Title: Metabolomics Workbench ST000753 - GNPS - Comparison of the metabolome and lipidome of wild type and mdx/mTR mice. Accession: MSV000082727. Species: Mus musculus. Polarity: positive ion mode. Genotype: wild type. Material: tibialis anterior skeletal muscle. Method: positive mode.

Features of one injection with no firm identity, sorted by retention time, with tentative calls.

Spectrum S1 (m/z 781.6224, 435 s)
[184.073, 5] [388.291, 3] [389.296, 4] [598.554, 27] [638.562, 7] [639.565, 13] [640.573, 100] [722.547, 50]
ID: Likely formula C43H87N2O6P ([M+Na]+, ion C43H87N2NaO6P+). Class: Sphingolipids. Confidence 0.85.
Peaks:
- m/z 722.547 C40H78NNaO6P+ loss of C3H9N
- m/z 640.573 C37H80NNaO3P+

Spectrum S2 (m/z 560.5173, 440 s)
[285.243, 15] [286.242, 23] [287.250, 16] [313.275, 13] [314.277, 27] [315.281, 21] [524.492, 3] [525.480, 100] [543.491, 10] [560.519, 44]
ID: Tentative composition C33H68NO5+. The selected precursor is its M+2 isotope peak.

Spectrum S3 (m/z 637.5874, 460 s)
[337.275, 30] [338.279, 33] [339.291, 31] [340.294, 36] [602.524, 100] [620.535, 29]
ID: Tentative composition C39H77N2O4+.

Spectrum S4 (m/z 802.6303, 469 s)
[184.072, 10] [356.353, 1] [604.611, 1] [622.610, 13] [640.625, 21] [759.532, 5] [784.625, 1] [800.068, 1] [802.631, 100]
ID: Likely formula C45H88NO8P ([M+H]+, ion C45H89NO8P+). Confidence 0.80.
Peaks:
- m/z 802.631 C45H89NO8P+ (precursor)
- m/z 640.625 C40H82NO4+
- m/z 622.610 C40H80NO3+
- m/z 184.072 C5H15NO4P+

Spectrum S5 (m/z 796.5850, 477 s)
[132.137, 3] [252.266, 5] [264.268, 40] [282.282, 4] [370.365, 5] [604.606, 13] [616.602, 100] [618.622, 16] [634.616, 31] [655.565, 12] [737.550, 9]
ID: Probably PE 40:4, C45H82NO8P, as [M+H]+. Confidence 0.73.
Peaks:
- m/z 737.550 C43H78O7P+ loss of C2H5NO
- m/z 655.565 C43H75O4+
- m/z 616.602 C41H78NO2+
- m/z 264.268 C18H34N+

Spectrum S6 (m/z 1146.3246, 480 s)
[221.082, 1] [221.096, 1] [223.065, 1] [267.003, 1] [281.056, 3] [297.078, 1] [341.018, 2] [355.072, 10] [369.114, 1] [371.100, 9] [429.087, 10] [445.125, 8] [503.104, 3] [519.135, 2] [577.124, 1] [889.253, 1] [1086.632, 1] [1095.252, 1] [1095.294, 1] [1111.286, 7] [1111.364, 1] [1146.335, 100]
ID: Likely siloxane background ion. Confidence 0.95.

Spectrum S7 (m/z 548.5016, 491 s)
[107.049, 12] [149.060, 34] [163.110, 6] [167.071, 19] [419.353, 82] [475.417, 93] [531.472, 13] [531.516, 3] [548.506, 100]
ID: Likely Irganox 1076, CCCCCCCCCCCCCCCCCCOC(=O)CCc1cc(C(C)(C)C)c(O)c(C(C)(C)C)c1 or a close isomer (C35H62O3, [M+NH4]+). Class: Fatty Acyls. Confidence 0.77.
Structure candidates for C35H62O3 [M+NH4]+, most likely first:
- Irganox 1076, CCCCCCCCCCCCCCCCCCOC(=O)CCc1cc(C(C)(C)C)c(O)c(C(C)(C)C)c1 0.77
- octadecyl 3-(2,3-ditert-butyl-4-hydroxyphenyl)propanoate, CCCCCCCCCCCCCCCCCCOC(=O)CCc1ccc(O)c(C(C)(C)C)c1C(C)(C)C 0.03
- other 0.20
Peaks:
- m/z 548.506 C35H66NO3+ (precursor)
- m/z 475.417 C31H55O3+ loss of C4H11N
- m/z 419.353 C27H47O3+
- m/z 167.071 C9H11O3+
- m/z 149.060 C9H9O2+
- m/z 107.049 C7H7O+

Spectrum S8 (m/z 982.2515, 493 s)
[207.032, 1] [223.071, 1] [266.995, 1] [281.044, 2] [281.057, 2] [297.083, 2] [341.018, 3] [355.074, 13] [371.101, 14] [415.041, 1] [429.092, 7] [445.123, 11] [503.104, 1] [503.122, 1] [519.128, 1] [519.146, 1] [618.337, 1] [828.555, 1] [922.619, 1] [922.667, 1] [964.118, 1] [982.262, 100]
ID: Likely siloxane background ion. Confidence 0.95.

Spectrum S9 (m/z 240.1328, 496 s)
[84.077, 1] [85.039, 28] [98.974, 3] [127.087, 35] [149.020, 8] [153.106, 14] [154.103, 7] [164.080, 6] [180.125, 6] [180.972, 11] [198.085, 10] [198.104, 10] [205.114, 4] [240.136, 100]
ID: Neutral losses: C3H6 to 198.085. Small ions: 85.039 C3H5N2O+. No confident formula. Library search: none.

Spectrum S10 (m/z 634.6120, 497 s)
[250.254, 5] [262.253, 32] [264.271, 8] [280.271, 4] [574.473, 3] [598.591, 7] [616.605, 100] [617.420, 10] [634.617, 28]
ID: Candidate ion formulas, none certain: C41H80NO3+ (score 0.58, explains 48%). Top candidate: [M+H]+ of C41H79NO3. If C41H80NO3+: assigned ions: 616.605 C41H78NO2+, 598.591 C41H76NO+, 262.253 C18H32N+, 250.254 C17H32N+. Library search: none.

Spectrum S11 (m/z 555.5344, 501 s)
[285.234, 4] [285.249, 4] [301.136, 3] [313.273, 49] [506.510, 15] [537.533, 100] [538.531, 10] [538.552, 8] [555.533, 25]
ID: Composition C35H71O4+; not identified further. A better scan would help confirm this.

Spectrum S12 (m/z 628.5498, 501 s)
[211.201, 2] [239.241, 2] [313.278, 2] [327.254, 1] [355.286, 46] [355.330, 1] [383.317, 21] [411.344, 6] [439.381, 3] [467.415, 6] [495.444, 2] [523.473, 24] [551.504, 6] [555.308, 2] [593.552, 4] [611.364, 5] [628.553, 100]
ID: Composition C37H74NO6+; not identified further. A better scan would help confirm this.

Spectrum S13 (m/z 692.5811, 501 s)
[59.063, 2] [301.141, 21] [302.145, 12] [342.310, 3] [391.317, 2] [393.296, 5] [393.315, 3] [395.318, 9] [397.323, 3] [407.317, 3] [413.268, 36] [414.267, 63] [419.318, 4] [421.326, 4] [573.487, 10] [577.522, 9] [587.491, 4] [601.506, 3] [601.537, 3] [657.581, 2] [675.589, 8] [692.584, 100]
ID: Tentative composition C42H78NO6+. A better scan would help confirm this.

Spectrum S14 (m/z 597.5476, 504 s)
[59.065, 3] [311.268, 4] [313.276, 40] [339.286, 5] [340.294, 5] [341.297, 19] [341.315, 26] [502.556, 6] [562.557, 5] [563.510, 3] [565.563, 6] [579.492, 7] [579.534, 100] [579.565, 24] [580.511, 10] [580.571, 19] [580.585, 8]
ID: Tentative composition C37H73O5+. Another ion of the same compound would help confirm this.

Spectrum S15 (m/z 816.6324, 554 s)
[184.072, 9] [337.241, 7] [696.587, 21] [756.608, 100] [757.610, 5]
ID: Tentative composition C47H87NNaO8+. Another ion of the same compound would help confirm this. Confidence 0.72.
Peaks:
- m/z 756.608 C45H83NNaO6+ loss of C2H4O2
- m/z 184.072 C10H11NNaO+

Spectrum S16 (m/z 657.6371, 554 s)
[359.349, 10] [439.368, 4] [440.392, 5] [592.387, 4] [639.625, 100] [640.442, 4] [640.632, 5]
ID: Neutral losses: H2O to 639.625. Candidate ion formulas, none certain: C41H85O5+ (score 0.46, explains 28%). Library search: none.

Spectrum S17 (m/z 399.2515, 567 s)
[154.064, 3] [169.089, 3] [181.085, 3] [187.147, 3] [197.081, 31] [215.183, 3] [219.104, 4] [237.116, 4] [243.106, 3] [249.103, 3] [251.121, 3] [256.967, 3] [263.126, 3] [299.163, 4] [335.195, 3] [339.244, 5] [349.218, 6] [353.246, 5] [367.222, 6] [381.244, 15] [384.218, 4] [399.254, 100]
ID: Tentative composition C25H35O4+. A better scan would help confirm this. Confidence 0.81.
Structure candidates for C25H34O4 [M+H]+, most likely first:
- COC1=C(OC)C(=O)C(CCCCCCCCCCc2ccccc2)=C(C)C1=O 0.34
- other 0.66
Peaks:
- m/z 399.254 C25H35O4+ (precursor)
- m/z 381.244 C25H33O3+ loss of H2O
- m/z 353.246 C24H33O2+ loss of CH2O2
- m/z 349.218 C24H29O2+ loss of CH6O2
- m/z 299.163 C19H23O3+
- m/z 197.081 C10H13O4+
- m/z 187.147 C14H19+
- m/z 181.085 C10H13O3+

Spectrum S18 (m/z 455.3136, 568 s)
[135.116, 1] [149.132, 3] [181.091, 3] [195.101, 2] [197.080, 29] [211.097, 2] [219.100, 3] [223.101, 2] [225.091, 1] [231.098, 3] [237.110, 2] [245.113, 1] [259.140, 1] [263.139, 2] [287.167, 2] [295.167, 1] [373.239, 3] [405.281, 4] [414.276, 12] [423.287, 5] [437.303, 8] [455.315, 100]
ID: Tentative composition C27H44NaO4+. Confidence 0.80.
Peaks:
- m/z 455.315 C27H44NaO4+ (precursor)
- m/z 437.303 C27H42NaO3+ loss of H2O
- m/z 423.287 C26H40NaO3+ loss of CH4O
- m/z 414.276 C24H39NaO4+•
- m/z 295.167 C18H24NaO2+
- m/z 237.110 C11H18NaO4+
- m/z 231.098 C12H16NaO3+
- m/z 219.100 C13H15O3+
- m/z 211.097 C11H15O4+
- m/z 197.080 C10H13O4+
- m/z 195.101 C11H15O3+
- m/z 149.132 C11H17+
- m/z 135.116 C10H15+

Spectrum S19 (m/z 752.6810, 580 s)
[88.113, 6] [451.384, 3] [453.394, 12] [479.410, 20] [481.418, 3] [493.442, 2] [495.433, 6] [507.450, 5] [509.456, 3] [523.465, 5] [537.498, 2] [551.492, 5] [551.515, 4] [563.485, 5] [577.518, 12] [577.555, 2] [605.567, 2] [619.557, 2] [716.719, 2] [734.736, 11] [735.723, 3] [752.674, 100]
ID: Tentative composition C46H90NO6+. Class: Glycerolipids. Confidence 0.66.
Peaks:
- m/z 752.674 C46H90NO6+ (precursor)
- m/z 605.567 C43H73O+
- m/z 577.555 C38H73O3+
- m/z 577.518 C37H69O4+
- m/z 509.456 C32H61O4+
- m/z 479.410 C30H55O4+
- m/z 453.394 C28H53O4+

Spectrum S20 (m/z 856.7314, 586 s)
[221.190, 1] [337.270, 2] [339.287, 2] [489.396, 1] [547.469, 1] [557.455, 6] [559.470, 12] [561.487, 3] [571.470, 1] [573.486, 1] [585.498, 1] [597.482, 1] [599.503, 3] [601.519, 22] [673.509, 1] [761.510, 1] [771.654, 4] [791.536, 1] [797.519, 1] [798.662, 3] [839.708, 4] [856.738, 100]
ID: Tentative composition C54H96NO6+.

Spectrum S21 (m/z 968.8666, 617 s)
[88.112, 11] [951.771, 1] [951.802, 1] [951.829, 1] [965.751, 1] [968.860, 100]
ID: Tentative composition C62H114NO6+. Confidence 0.87.

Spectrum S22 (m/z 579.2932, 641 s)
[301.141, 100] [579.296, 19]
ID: Tentative composition C32H44NaO8+. Confidence 0.82.
